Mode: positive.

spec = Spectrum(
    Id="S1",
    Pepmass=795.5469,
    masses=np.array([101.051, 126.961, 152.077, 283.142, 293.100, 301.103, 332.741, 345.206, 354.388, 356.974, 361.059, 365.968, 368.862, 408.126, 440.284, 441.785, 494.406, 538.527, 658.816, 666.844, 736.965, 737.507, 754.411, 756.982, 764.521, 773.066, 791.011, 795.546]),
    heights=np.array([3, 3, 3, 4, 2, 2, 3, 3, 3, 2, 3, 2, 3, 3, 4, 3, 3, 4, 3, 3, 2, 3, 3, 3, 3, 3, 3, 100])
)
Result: Ion formula probably C39H80NaO14+. Another ion of the same compound would help confirm this. tR 5.7 min.

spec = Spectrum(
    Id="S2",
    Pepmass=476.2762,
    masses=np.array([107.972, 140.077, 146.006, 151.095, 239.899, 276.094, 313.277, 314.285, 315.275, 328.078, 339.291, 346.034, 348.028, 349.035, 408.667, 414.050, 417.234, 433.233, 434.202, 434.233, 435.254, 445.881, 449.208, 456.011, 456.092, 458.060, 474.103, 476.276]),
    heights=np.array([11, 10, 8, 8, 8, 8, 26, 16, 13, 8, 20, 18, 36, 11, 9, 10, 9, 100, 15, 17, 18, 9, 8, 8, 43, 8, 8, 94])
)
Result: Tentatively the lipid LPE 16:0 (C21H44NO7P, [M+Na]+). tR 5.9 min.

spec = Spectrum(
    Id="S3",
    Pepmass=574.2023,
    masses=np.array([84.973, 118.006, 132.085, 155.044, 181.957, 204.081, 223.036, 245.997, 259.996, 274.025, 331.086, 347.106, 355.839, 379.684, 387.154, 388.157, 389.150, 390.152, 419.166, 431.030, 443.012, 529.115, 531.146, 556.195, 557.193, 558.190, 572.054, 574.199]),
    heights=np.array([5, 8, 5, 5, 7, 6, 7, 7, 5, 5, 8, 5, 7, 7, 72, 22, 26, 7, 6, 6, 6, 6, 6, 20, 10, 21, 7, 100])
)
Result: Tentative formulas, best first: C30H33NNaO9+ (68% of fragment height). tR 5.3 min.

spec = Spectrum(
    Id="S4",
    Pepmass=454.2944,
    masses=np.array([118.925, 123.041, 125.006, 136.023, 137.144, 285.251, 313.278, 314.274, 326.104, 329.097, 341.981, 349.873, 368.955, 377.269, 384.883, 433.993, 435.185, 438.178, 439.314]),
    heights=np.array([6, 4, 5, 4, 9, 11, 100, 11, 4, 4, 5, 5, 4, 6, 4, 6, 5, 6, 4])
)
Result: The ion is C21H45NO7P+. Some main peaks are unassigned, so the spectrum may be mixed. tR 5.7 min.

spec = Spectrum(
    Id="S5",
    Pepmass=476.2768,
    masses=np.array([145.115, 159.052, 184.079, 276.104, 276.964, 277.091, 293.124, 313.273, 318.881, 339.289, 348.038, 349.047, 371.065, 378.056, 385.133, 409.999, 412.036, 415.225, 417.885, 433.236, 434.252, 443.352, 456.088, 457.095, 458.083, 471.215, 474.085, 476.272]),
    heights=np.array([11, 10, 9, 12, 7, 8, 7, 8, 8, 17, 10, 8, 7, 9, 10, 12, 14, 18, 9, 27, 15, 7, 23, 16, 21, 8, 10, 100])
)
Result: The ion is C21H44NNaO7P+. A better scan would help confirm this. tR 5.9 min.

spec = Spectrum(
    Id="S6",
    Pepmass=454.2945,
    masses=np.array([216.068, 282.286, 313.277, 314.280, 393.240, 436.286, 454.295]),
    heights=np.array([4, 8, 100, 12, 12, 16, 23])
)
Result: The ion is C21H45NO7P+. A better scan would help confirm this. tR 5.9 min.

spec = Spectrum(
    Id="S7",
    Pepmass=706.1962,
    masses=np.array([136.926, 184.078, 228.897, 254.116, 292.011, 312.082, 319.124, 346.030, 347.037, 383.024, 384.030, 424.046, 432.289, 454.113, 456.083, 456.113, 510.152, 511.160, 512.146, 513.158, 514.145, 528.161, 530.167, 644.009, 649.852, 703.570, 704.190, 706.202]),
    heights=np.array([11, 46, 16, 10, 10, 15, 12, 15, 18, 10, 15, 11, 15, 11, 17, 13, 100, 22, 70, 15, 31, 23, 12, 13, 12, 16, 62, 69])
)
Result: Ion formula probably C30H37NNaO17+. tR 5.6 min.
Peak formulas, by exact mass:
  706.202 C30H37NNaO17+ precursor
  319.124 C10H23O11+

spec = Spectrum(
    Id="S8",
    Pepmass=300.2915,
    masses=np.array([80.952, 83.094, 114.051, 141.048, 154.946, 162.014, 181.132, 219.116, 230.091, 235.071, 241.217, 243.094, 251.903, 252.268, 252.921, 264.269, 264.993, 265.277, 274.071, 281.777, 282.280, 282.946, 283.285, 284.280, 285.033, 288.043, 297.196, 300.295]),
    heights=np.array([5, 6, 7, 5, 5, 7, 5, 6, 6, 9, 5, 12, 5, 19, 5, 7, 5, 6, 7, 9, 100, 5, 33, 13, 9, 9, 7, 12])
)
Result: Likely formula C18H37NO2 ([M+H]+, ion C18H38NO2+). tR 5.4 min.
Peak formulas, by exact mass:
  282.280 C18H36NO+ (loss of H2O)
  264.269 C18H34N+ (loss of 2 H2O)
  252.268 C17H34N+ (loss of CH4O2)
  241.217 C15H29O2+ (loss of C3H9N)

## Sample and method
Organism or sample type: Homo sapiens
Mass spectrometer: impact
Preparation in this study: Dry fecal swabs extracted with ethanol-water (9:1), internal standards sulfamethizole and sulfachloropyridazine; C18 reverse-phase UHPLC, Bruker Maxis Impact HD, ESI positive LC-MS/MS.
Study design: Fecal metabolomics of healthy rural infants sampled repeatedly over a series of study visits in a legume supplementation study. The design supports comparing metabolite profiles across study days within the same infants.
Time: day 12
Material: feces
Extract: ethanol-water (9:1)
Method: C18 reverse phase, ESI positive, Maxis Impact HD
Clinical group: healthy
Title: Malawi Legume Study
